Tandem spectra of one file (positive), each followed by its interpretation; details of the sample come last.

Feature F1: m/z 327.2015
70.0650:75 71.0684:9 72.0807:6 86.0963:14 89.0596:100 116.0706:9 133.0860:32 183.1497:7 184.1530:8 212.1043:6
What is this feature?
By mass alone: 116.0706 C5H10NO2+, 89.0596 C4H9O2+, 86.0963 C5H12N+, 72.0807 C4H10N+, 70.0650 C4H8N+. Observed at 182 s.

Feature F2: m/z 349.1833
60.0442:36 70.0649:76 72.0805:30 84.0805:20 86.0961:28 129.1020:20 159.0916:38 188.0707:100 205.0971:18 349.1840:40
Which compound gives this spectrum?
By mass alone: 86.0961 C5H12N+, 84.0805 C5H10N+, 72.0805 C4H10N+, 70.0649 C4H8N+, 60.0442 C2H6NO+. Observed at 182 s.

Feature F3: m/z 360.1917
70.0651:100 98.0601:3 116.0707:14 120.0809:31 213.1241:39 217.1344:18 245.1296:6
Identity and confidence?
[M+H]+ of C19H25N3O4; probably Phe-Pro-Pro, NC(Cc1ccccc1)C(=O)N1CCCC1C(=O)N1CCCC1C(=O)O or a near isomer. Likely class: Polypeptides. Estimated probability 0.73. Observed at 184 s.
Structure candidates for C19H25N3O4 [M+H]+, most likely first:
- Phe-Pro-Pro, NC(Cc1ccccc1)C(=O)N1CCCC1C(=O)N1CCCC1C(=O)O 0.73
- none of these 0.27
Assigned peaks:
- 70.0651 C4H8N+
- 116.0707 C5H10NO2+
- 120.0809 C8H10N+
- 213.1241 C10H17N2O3+ (C9H9NO lost)
- 217.1344 C13H17N2O+ (C6H9NO3 lost)
- 245.1296 C14H17N2O2+ (C5H9NO2 lost)

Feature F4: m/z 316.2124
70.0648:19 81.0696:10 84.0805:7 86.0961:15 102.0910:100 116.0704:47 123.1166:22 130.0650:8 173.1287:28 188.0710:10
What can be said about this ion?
Ion formula probably C16H30NO5+. This scan alone may not settle the call. Estimated probability 0.72. Observed at 185 s.
Assigned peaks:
- 70.0648 C4H8N+
- 81.0696 C6H9+
- 84.0805 C5H10N+
- 86.0961 C5H12N+
- 102.0910 C5H12NO+
- 116.0704 C5H10NO2+
- 123.1166 C9H15+ (C7H15NO5 lost)
- 130.0650 C9H8N+ (C7H22O5 lost)

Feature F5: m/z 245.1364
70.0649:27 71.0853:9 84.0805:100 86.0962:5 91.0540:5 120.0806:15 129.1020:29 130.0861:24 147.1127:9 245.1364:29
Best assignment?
By mass alone: 120.0806 C8H10N+, 91.0540 C7H7+, 84.0805 C5H10N+, 71.0853 C5H11+, 70.0649 C4H8N+. Observed at 186 s.

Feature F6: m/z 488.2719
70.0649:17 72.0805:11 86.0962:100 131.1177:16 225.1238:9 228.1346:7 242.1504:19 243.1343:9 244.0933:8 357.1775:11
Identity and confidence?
Tentative formulas, best first: C21H38N5O8+ (score 0.16, explains 97%). By mass alone: 131.1177 C6H15N2O+, 86.0962 C5H12N+, 72.0805 C4H10N+, 70.0649 C4H8N+. Observed at 188 s.

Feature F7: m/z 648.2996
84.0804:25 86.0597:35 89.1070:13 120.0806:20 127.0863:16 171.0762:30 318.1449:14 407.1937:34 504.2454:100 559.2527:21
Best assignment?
By mass alone: 171.0762 C7H11N2O3+, 120.0806 C8H10N+, 89.1070 C4H13N2+, 86.0597 C4H8NO+, 84.0804 C5H10N+. Observed at 189 s.

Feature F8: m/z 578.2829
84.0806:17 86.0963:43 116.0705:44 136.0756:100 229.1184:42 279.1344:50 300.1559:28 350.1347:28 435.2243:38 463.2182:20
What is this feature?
[M+H]+ of C27H39N5O9; a weak lead is CC(C)CC(NC(=O)C(CC(=O)O)NC(=O)C(N)Cc1ccc(O)cc1)C(=O)NC(C)C(=O)N1CCCC1C(=O)O or something close to it. Likely class: Polypeptides. Estimated probability 0.52. Observed at 191 s.
Assigned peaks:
- 84.0806 C5H10N+
- 86.0963 C5H12N+
- 116.0705 C5H10NO2+
- 136.0756 C8H10NO+
- 229.1184 C10H17N2O4+
- 279.1344 C14H19N2O4+
- 300.1559 C13H22N3O5+
- 350.1347 C16H20N3O6+
- 435.2243 C21H31N4O6+ (C6H9NO3 lost)
- 463.2182 C22H31N4O7+ (C5H9NO2 lost)

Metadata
Source: Burkholderia
MS platform: Orbitrap ID-X
Method: Orbitrap ID-X LC-MS/MS
Extract: XAD resin
Data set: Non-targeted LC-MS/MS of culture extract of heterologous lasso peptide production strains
